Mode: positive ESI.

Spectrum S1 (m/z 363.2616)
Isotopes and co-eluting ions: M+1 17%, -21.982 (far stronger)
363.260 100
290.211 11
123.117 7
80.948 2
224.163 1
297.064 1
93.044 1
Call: Likely CUDA (internal standard), O=C(O)CCCCCCCCCCCNC(=O)NC1CCCCC1 or a close isomer (C19H36N2O3, [M+Na]+). Class: Fatty Acyls. This ion alone may not settle the call. tR 0.7 min. Energy setting: 30.
Fragment ions: 363.260 C19H36N2NaO3+ precursor; 290.211 C18H28NO2+ (CH8NNaO lost); 224.163 C11H23NNaO2+; 123.117 C9H15+; 93.044 C5H5N2+

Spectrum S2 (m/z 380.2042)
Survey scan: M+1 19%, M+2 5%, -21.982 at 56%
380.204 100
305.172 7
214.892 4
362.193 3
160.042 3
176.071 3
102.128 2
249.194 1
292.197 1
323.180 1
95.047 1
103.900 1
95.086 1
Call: Losses from the precursor: H2O to 362.193, C2H5NO2 to 305.172. By mass alone: 102.128 C6H16N+, 95.086 C7H11+. tR 0.5 min. Energy setting: 30.

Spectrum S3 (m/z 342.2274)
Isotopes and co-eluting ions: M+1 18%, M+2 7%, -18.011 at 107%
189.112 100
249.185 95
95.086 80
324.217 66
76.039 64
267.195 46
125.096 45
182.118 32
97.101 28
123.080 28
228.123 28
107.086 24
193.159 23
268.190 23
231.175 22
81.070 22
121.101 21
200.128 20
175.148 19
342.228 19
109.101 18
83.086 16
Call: Tentatively the lipid FA 16:2;O2 amide of glycine (C18H31NO5, [M+H]+). tR 0.4 min. Energy setting: 30.
Fragment ions: 342.228 C18H32NO5+ precursor; 324.217 C18H30NO4+ (H2O lost); 268.190 C15H26NO3+ (C3H6O2 lost); 267.195 C16H27O3+ (C2H5NO2 lost); 249.185 C16H25O2+ (C2H7NO3 lost); 231.175 C16H23O+; 228.123 C11H18NO4+; 200.128 C10H18NO3+; 193.159 C13H21O+; 189.112 C9H17O4+; 182.118 C10H16NO2+; 175.148 C13H19+; 125.096 C8H13O+; 123.080 C8H11O+; 121.101 C9H13+; 109.101 C8H13+; 107.086 C8H11+; 97.101 C7H13+; 95.086 C7H11+; 83.086 C6H11+; 81.070 C6H9+; 76.039 C2H6NO2+

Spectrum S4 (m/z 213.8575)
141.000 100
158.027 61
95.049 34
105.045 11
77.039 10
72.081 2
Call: Unassigned. tR 0.6 min. Energy setting: 30.

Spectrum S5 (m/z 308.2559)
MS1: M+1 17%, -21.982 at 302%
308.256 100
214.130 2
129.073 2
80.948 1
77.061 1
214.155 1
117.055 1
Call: Ion formula C17H35NNaO2+; adduct and structure open. This ion alone may not settle the call. tR 0.9 min. Energy setting: 30.

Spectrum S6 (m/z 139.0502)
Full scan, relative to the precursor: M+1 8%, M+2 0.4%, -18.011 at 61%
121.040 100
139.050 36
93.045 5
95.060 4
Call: [M+H]+ of C6H6N2O2, probably Urocanic acid, O=C(O)C=Cc1cnc[nH]1. Class: Azoles. tR 0.4 min. Energy setting: 30.
Fragment ions: 139.050 C6H7N2O2+ precursor; 121.040 C6H5N2O+ (H2O lost); 95.060 C5H7N2+ (CO2 lost); 93.045 C5H5N2+ (CH2O2 lost)
Candidates for C6H6N2O2 [M+H]+, with the chance of each: Urocanic acid, O=C(O)C=Cc1cnc[nH]1, p=0.81; other, p=0.19

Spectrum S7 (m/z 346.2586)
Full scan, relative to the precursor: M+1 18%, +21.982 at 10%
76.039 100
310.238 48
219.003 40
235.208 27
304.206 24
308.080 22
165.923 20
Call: Best ion formula, uncertain: C18H36NO5+. tR 0.5 min. Energy setting: 30.
Fragment ions: 310.238 C18H32NO3+ (2 H2O lost); 76.039 C2H6NO2+

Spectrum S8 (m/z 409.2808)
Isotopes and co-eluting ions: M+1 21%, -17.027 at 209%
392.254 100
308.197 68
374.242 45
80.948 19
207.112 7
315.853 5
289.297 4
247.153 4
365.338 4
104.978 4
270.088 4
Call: Best ion formula, uncertain: C21H37N4O4+. tR 0.8 min. Energy setting: 30.
Fragment ions: 392.254 C21H34N3O4+ (NH3 lost); 308.197 C16H26N3O3+; 207.112 C11H15N2O2+
Candidates for C21H33N3O4 [M+NH4]+, with the chance of each: CC(C)(C)C(=O)Nc1cc(NC(=O)C(C)(C)C)c(O)c(NC(=O)C(C)(C)C)c1 (in silico), p=0.17; other, p=0.83

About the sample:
Organism: Homo sapiens
Instrument: Thermo Q Exactive HF hybrid Orbitrap
Genotype: HADHA mutant
Treatment: fatty acid supplementation
Mass range: lowmz
Method: reversed phase C18, positive mode
Time: 6 days
Material: iPSC-derived cardiomyocytes
Dataset: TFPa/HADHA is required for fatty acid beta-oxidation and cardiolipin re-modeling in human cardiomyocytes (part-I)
